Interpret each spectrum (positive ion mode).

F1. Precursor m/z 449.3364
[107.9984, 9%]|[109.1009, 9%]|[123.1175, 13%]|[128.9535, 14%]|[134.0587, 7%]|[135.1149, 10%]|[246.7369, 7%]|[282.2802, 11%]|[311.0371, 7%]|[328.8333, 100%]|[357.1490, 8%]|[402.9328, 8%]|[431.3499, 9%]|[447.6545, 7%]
Ion formula probably C26H45N2O4+. This scan alone may not settle the call. Retention time: 744 s.

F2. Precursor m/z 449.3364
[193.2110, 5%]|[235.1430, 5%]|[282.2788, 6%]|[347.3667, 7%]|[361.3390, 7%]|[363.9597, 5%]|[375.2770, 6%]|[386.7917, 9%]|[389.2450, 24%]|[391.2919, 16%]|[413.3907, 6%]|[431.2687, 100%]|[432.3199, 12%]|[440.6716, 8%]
Ion formula probably C26H45N2O4+. This scan alone may not settle the call. Much of the strong signal is not assigned to this ion. Retention time: 745 s.

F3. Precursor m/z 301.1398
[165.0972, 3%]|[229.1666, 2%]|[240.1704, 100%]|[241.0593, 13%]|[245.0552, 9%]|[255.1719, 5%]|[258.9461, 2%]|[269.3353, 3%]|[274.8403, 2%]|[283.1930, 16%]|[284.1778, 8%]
Ion formula probably C16H22NaO4+. This scan alone may not settle the call. Retention time: 752 s.

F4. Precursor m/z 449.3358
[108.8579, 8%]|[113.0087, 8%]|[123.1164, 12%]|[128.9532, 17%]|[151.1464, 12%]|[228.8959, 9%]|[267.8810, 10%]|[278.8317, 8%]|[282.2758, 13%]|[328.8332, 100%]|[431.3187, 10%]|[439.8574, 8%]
Ion formula probably C26H45N2O4+. This scan alone may not settle the call. Retention time: 753 s.

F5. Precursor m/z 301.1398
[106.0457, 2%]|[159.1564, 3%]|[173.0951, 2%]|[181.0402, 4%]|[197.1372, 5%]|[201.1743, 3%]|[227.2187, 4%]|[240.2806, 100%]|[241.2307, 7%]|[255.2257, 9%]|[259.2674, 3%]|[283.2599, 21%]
Ion formula probably C16H22NaO4+. This scan alone may not settle the call. Retention time: 761 s.

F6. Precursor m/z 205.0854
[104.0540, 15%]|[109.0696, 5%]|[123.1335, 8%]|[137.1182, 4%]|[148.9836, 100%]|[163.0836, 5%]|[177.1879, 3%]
Ion formula probably C12H13O3+. This scan alone may not settle the call. Much of the strong signal is not assigned to this ion. Retention time: 761 s.

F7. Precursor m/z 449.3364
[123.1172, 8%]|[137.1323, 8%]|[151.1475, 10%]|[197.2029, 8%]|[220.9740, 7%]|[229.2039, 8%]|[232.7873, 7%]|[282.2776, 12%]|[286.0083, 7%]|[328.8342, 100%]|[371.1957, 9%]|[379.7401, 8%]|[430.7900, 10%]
Ion formula probably C26H45N2O4+. This scan alone may not settle the call. Retention time: 762 s.

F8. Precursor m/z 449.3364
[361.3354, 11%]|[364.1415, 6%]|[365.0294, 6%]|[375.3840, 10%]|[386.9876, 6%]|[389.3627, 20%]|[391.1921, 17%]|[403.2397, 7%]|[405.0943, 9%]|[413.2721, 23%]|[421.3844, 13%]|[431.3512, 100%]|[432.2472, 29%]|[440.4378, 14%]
Ion formula probably C26H45N2O4+. This scan alone may not settle the call. Much of the strong signal is not assigned to this ion. Retention time: 763 s.

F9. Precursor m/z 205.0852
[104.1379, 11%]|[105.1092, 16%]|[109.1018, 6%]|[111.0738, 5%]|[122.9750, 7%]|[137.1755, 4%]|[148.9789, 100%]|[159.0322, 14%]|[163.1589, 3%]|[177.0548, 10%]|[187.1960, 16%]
Ion formula probably C12H13O3+. This scan alone may not settle the call. Much of the strong signal is not assigned to this ion. Retention time: 771 s.

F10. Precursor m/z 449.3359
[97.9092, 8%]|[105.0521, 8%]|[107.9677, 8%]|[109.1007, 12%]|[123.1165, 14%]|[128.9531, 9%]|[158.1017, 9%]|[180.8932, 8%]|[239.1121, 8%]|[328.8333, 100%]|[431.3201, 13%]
Ion formula probably C26H45N2O4+. This scan alone may not settle the call. Retention time: 771 s.

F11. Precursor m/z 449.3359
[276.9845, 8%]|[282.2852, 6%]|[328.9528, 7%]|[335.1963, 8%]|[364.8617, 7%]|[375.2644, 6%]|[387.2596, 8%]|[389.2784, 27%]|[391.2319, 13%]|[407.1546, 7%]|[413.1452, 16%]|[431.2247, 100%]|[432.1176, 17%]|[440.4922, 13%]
Ion formula probably C26H45N2O4+. This scan alone may not settle the call. Much of the strong signal is not assigned to this ion. Retention time: 772 s.

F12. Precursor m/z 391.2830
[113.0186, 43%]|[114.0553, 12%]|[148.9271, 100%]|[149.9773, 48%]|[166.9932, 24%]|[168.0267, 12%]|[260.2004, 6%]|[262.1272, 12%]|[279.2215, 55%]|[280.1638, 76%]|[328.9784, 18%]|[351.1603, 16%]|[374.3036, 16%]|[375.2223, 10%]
Ion formula probably C24H39O4+. This scan alone may not settle the call. Much of the strong signal is not assigned to this ion. Retention time: 776 s.

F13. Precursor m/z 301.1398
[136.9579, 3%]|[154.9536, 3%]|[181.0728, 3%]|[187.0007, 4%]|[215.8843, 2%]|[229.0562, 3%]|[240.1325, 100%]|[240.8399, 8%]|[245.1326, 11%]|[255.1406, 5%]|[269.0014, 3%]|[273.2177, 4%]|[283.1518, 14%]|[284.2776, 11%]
Ion formula probably C16H22NaO4+. This scan alone may not settle the call. Retention time: 779 s.

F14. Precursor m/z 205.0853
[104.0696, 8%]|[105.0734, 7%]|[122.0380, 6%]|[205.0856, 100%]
Ion formula probably C12H13O3+. This scan alone may not settle the call. Retention time: 779 s.

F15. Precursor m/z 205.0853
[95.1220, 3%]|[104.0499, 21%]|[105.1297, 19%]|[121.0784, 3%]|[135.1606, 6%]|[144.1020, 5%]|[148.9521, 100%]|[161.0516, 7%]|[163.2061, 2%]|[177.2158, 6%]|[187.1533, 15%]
Ion formula probably C12H13O3+. This scan alone may not settle the call. Much of the strong signal is not assigned to this ion. Retention time: 780 s.

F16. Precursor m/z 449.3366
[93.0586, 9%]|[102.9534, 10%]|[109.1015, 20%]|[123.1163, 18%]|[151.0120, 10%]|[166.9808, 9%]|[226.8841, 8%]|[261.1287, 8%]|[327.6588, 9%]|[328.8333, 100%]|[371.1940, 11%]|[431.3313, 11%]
Ion formula probably C26H45N2O4+. This scan alone may not settle the call. Retention time: 780 s.

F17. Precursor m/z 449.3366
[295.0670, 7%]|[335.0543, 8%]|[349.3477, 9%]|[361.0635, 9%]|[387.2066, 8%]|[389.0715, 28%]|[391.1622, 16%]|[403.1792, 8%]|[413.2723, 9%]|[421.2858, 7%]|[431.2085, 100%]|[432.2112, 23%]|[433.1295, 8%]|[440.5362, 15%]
Ion formula probably C26H45N2O4+. This scan alone may not settle the call. Much of the strong signal is not assigned to this ion. Retention time: 781 s.

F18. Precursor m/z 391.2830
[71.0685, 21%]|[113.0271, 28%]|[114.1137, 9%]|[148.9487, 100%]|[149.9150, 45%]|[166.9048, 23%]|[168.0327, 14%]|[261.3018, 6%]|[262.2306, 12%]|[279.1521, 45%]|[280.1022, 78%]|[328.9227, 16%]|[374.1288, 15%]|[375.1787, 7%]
Ion formula probably C24H39O4+. This scan alone may not settle the call. Much of the strong signal is not assigned to this ion. Retention time: 784 s.

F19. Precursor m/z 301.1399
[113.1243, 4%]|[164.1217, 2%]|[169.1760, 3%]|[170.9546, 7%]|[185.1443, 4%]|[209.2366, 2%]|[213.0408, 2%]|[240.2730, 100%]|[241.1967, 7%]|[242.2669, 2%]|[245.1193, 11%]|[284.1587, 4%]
Ion formula C16H22NaO4+; adduct and structure open. This ion alone may not settle the call. Retention time: 788 s.

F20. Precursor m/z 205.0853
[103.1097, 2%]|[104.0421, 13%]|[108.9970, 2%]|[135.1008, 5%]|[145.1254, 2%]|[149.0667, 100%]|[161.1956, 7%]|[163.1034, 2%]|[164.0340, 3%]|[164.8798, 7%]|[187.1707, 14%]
Ion formula probably C12H13O3+. This scan alone may not settle the call. Much of the strong signal is not assigned to this ion. Retention time: 789 s.

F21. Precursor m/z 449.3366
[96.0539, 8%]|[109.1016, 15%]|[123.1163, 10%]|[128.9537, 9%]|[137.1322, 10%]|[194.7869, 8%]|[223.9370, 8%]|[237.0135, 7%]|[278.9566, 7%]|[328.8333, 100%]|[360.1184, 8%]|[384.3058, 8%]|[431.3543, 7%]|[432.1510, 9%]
Ion formula probably C26H45N2O4+. This scan alone may not settle the call. Retention time: 790 s.

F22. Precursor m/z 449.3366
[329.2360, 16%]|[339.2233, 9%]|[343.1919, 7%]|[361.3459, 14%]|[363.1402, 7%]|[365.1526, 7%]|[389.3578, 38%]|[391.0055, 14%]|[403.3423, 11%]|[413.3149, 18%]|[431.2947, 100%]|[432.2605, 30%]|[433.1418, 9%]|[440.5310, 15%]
Ion formula probably C26H45N2O4+. This scan alone may not settle the call. Much of the strong signal is not assigned to this ion. Retention time: 791 s.

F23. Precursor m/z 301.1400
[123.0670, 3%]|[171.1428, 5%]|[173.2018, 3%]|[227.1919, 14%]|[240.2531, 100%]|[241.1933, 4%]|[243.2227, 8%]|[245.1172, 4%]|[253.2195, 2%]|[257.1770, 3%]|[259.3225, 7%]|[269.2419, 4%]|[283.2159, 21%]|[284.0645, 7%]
Ion formula C16H22NaO4+; adduct and structure open. This ion alone may not settle the call. Retention time: 797 s.

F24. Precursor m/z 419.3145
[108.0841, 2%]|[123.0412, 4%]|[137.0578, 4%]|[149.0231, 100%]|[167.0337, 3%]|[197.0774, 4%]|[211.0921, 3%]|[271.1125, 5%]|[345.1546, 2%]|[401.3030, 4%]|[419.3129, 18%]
[M+H]+ of C26H42O4; a weak lead is Diisononyl phthalate, CC(C)CCCCCCOC(=O)c1ccccc1C(=O)OCCCCCCC(C)C or something close to it. Likely class: Benzene and substituted derivatives. Retention time: 799 s.
Fragment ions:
m/z 149.0231 C8H5O3+
m/z 419.3129 C26H43O4+ precursor
Candidates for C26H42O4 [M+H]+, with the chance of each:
0.62 Diisononyl phthalate, CC(C)CCCCCCOC(=O)c1ccccc1C(=O)OCCCCCCC(C)C
0.03 Octyl decyl phthalate, CCCCCCCCCCOC(=O)c1ccccc1C(=O)OCCCCCCCC
0.03 Dinonyl phthalate, CCCCCCCCCOC(=O)c1ccccc1C(=O)OCCCCCCCCC
0.32 something else

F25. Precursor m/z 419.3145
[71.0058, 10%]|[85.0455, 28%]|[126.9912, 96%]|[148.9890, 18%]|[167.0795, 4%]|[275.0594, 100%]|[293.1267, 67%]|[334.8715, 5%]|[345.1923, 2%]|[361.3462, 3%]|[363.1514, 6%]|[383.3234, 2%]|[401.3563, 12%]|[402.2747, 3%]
Ion formula C26H43O4+; adduct and structure open. This scan alone may not settle the call. Much of the strong signal is not assigned to this ion. Retention time: 800 s.

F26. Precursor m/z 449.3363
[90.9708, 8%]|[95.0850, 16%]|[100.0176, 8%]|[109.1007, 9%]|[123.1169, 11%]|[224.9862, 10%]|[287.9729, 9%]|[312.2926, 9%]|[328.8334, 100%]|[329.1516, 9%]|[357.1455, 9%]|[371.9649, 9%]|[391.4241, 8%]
Ion formula probably C26H45N2O4+. This scan alone may not settle the call. Retention time: 804 s.

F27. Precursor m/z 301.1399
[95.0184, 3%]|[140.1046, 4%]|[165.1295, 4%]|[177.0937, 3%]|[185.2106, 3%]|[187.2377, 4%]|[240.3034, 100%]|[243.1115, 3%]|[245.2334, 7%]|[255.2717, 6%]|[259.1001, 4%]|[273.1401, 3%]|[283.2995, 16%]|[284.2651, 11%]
Ion formula C16H22NaO4+; adduct and structure open. This ion alone may not settle the call. Retention time: 806 s.

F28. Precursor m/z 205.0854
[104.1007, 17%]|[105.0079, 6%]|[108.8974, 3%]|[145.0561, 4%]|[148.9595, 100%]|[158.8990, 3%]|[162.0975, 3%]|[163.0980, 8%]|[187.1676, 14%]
Ion formula probably C12H13O3+. This scan alone may not settle the call. Much of the strong signal is not assigned to this ion. Retention time: 807 s.

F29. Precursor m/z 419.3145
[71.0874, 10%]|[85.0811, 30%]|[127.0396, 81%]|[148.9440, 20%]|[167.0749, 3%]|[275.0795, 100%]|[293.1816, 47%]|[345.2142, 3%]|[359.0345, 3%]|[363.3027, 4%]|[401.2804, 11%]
Ion formula probably C26H43O4+. This scan alone may not settle the call. Much of the strong signal is not assigned to this ion. Retention time: 808 s.

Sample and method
Mass spectrometer: LTQ Velos ETD
Method: LC-MS/MS lipidomics, positive mode
Run type: blank
Data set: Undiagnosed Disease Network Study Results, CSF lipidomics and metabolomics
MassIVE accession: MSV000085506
